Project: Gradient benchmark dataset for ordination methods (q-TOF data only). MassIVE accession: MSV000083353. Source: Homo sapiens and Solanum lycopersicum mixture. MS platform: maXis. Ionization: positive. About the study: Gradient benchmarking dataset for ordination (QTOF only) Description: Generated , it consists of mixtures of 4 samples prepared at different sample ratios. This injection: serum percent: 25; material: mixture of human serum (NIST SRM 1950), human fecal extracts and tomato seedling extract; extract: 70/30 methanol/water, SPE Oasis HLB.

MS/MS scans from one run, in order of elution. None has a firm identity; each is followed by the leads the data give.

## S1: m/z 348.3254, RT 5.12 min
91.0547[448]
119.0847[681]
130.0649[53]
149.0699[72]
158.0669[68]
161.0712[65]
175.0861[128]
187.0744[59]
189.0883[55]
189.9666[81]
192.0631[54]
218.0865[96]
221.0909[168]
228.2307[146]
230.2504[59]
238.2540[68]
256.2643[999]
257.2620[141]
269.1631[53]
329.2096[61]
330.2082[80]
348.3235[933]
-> Neutral losses: C3H9NO2 to 257.2620. By mass alone: 130.0649 C9H8N+, 91.0547 C7H7+. Commonly read as 91.0547 (benzyl or tropylium), though other structures fit.

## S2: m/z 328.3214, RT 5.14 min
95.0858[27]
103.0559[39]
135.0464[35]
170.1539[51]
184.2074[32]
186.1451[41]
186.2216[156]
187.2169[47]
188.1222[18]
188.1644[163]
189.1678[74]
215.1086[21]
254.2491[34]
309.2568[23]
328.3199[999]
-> Composition C20H42NO2+; not identified further. This scan alone may not settle the call.
Assigned peaks: 328.3199 C20H42NO2+ precursor; 254.2491 C16H32NO+ loss of C4H10O; 188.1644 C10H22NO2+; 186.2216 C12H28N+; 170.1539 C10H20NO+; 95.0858 C7H11+

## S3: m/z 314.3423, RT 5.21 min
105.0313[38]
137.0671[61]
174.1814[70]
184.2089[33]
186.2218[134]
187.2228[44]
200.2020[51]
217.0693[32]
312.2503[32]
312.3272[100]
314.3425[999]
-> Best ion formula, uncertain: C20H44NO+. This scan alone may not settle the call.

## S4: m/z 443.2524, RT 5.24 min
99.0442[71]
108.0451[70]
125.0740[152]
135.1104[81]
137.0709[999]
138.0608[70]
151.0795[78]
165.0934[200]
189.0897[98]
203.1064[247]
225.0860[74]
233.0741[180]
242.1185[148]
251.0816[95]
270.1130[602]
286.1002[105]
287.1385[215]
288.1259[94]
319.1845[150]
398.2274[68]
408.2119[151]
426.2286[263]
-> Best ion formula, uncertain: C25H35N2O5+. This scan alone may not settle the call.
Assigned peaks: 426.2286 C25H32NO5+ loss of NH3; 287.1385 C16H19N2O3+; 270.1130 C16H16NO3+; 242.1185 C15H16NO2+; 203.1064 C13H15O2+; 137.0709 C7H9N2O+; 108.0451 C6H6NO+; 99.0442 C5H7O2+

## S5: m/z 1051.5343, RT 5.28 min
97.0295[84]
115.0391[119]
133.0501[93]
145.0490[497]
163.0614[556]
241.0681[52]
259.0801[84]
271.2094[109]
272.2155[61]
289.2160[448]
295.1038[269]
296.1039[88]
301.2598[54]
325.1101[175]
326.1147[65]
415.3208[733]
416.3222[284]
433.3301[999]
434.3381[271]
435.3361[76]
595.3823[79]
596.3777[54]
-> [M+H]+ of C50H82O23; a weak lead is Gitonin, CC1CCC2(OC1)OC1CC3C4CCC5CC(OC6OC(CO)C(OC7OC(CO)C(O)C(OC8OCC(O)C(O)C8O)C7OC7OC(CO)C(O)C(O)C7O)C(O)C6O)C(O)CC5(C)C4CCC3(C)C1C2C or something close to it. Class: Steroids and steroid derivatives.
Candidates for C50H82O23 [M+H]+, with the chance of each: Gitonin, CC1CCC2(OC1)OC1CC3C4CCC5CC(OC6OC(CO)C(OC7OC(CO)C(O)C(OC8OCC(O)C(O)C8O)C7OC7OC(CO)C(O)C(O)C7O)C(O)C6O)C(O)CC5(C)C4CCC3(C)C1C2C: 0.12; other: 0.88
Assigned peaks: 595.3823 C33H55O9+; 434.3381 C27H46O4+•; 433.3301 C27H45O4+; 415.3208 C27H43O3+; 295.1038 C11H19O9+; 289.2160 C19H29O2+; 145.0490 C6H9O4+; 133.0501 C5H9O4+; 115.0391 C5H7O3+

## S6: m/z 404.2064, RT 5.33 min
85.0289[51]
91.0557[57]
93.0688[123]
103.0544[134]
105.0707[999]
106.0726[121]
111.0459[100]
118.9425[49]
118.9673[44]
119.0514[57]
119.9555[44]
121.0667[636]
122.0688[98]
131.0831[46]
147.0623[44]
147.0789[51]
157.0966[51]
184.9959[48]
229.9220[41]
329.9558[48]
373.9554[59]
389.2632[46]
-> Best ion formula, uncertain: C22H30NO6+. Another ion of the same compound would help confirm this.
Assigned peaks: 105.0707 C8H9+; 103.0544 C8H7+; 85.0289 C4H5O2+

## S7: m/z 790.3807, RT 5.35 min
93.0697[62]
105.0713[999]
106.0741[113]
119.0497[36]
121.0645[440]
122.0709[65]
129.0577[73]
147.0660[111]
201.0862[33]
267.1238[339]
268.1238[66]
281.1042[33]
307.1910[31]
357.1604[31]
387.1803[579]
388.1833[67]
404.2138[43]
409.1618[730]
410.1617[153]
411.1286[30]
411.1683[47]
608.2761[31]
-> Composition C44H56NO12+; not identified further. Another ion of the same compound would help confirm this.

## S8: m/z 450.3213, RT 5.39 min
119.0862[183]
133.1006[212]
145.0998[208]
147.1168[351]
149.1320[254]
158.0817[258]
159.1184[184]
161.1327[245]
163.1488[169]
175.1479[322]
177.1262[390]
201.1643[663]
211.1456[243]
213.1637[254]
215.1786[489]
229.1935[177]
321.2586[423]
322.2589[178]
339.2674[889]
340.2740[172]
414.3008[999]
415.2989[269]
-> [M+H]+ of C26H43NO5; best candidate, uncertain: Glycoursodeoxycholic acid, CC(CCC(=O)NCC(=O)O)C1CCC2C3C(O)CC4CC(O)CCC4(C)C3CCC12C. Class: Steroids and steroid derivatives.
Candidates for C26H43NO5 [M+H]+, with the chance of each: Glycoursodeoxycholic acid, CC(CCC(=O)NCC(=O)O)C1CCC2C3C(O)CC4CC(O)CCC4(C)C3CCC12C: 0.67; glycodeoxycholic acid, CC(CCC(=O)NCC(=O)O)C1CCC2C3CCC4CC(O)CCC4(C)C3CC(O)C12C: 0.03; other: 0.30
Assigned peaks: 414.3008 C26H40NO3+ loss of 2 H2O; 339.2674 C24H35O+; 322.2589 C16H36NO5+; 321.2586 C24H33+; 213.1637 C16H21+; 201.1643 C15H21+; 175.1479 C13H19+; 163.1488 C12H19+; 161.1327 C12H17+; 158.0817 C7H12NO3+; 149.1320 C11H17+; 147.1168 C11H15+; 133.1006 C10H13+; 119.0862 C9H11+
